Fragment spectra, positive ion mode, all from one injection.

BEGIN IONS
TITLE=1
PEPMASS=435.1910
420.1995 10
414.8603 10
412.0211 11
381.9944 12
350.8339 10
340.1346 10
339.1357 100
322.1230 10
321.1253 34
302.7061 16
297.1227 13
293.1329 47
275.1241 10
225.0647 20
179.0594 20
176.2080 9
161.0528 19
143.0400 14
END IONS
Tentative composition C25H27N2O5+. Confidence 0.55. Eluted at 1.8 min.
Peaks:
- m/z 340.1346 C23H18NO2+ (C2H9NO3 lost)
- m/z 322.1230 C23H16NO+
- m/z 297.1227 C17H17N2O3+
- m/z 293.1329 C23H17+
- m/z 225.0647 C13H9N2O2+
- m/z 179.0594 C12H7N2+

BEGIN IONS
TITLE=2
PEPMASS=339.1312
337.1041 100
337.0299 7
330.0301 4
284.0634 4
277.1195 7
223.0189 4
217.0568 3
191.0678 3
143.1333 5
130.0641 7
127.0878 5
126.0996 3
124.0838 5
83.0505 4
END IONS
Tentative composition C17H20N2NaO4+. This ion alone may not settle the call. Much of the strong signal is not assigned to this ion. Eluted at 1.9 min.

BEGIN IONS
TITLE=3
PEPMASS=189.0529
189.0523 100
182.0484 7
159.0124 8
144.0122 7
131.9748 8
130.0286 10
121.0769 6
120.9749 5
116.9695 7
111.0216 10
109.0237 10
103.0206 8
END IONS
Tentative composition C9H10NaO3+. This ion alone may not settle the call. Eluted at 2.3 min.

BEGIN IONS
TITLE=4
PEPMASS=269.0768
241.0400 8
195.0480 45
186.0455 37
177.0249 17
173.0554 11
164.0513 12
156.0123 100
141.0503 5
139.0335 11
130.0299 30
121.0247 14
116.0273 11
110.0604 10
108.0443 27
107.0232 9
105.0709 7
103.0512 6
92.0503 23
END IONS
By mass alone: 92.0503 C6H6N+. Eluted at 2.3 min.

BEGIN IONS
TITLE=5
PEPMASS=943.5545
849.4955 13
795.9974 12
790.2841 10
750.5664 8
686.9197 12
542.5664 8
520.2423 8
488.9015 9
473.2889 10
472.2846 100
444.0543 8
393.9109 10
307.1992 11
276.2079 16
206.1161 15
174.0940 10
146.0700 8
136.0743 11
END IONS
Tentative composition C52H75N6O10+. This ion alone may not settle the call. Confidence 0.64. Eluted at 2.7 min.
Peaks:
- m/z 750.5664 C48H72N5O2+
- m/z 276.2079 C16H26N3O+

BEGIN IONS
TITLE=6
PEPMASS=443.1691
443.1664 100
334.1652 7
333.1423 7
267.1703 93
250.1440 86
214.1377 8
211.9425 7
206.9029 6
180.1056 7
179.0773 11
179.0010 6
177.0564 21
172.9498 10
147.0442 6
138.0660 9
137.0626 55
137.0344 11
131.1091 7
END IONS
Tentative composition C22H28NaO8+. A better scan would help confirm this. Eluted at 3.2 min.

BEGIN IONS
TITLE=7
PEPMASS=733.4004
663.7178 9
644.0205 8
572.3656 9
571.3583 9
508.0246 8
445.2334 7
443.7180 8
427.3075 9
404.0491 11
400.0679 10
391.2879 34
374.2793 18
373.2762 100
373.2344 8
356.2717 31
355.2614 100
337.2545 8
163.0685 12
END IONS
Tentative composition C36H61O15+. Class: Steroids and steroid derivatives. Confidence 0.84. Eluted at 4.0 min.
Peaks:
- m/z 427.3075 C24H43O6+
- m/z 373.2762 C24H37O3+
- m/z 355.2614 C24H35O2+
- m/z 337.2545 C24H33O+

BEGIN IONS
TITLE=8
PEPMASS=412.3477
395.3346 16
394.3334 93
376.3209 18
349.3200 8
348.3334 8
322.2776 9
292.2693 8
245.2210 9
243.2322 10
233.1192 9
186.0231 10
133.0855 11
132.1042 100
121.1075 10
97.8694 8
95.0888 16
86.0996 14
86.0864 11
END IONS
Not annotated. Eluted at 6.1 min.

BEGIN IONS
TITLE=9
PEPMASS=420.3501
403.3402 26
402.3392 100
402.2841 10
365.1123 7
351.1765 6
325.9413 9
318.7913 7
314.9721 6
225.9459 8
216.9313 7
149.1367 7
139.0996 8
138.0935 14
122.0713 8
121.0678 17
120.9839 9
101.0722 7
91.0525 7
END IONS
Likely formula C26H45NO3 ([M+H]+, ion C26H46NO3+). A better scan would help confirm this. Confidence 0.81. Eluted at 6.2 min.
Structure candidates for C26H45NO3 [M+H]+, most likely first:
- 12-hydroxy-N-[2-(4-hydroxyphenyl)ethyl]octadecanamide, CCCCCCC(O)CCCCCCCCCCC(=O)NCCc1ccc(O)cc1, p=0.29
- CCCCCCCCCCCCCCCC(O)CC(=O)NCCc1ccc(O)cc1 (in silico), p=0.09
- none of these, p=0.62
Peaks:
- m/z 402.3392 C26H44NO2+ (H2O lost)

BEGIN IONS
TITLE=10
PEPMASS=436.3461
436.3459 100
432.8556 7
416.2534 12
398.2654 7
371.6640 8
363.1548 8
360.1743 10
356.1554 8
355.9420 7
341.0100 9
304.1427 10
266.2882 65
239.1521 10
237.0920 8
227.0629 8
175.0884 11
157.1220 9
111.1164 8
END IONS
Tentative composition C26H46NO4+. A better scan would help confirm this. Eluted at 6.5 min.

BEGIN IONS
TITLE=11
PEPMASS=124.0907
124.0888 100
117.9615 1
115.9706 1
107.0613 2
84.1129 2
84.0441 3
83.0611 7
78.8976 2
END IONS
Unassigned. Eluted at 6.9 min.

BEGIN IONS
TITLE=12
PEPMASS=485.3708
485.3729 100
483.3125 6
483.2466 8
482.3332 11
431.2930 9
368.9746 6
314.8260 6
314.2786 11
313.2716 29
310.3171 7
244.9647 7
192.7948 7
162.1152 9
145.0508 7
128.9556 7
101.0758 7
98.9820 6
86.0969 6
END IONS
By mass alone: 86.0969 C5H12N+. Possible markers: 86.0969 (leucine or isoleucine immonium). Eluted at 7.3 min.

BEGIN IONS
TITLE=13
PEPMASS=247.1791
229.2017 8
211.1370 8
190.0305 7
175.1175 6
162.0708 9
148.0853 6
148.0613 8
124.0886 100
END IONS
Formula candidates: C15H23N2O+ 0.09. Eluted at 7.6 min.

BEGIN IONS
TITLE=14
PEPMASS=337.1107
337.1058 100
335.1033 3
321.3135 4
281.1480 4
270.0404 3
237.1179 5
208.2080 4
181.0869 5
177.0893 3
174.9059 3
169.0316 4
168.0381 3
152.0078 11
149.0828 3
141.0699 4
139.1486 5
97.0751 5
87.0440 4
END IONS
By mass alone: 141.0699 C11H9+, 87.0440 C4H7O2+. Eluted at 8.9 min.

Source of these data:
Species: Homo sapiens
Acquired on: impact
Clinical group: healthy
Material: feces
Time: day 18
Extract: ethanol-water (9:1)
Method: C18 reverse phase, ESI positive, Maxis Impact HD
Data set: Malawi Legume Study
MassIVE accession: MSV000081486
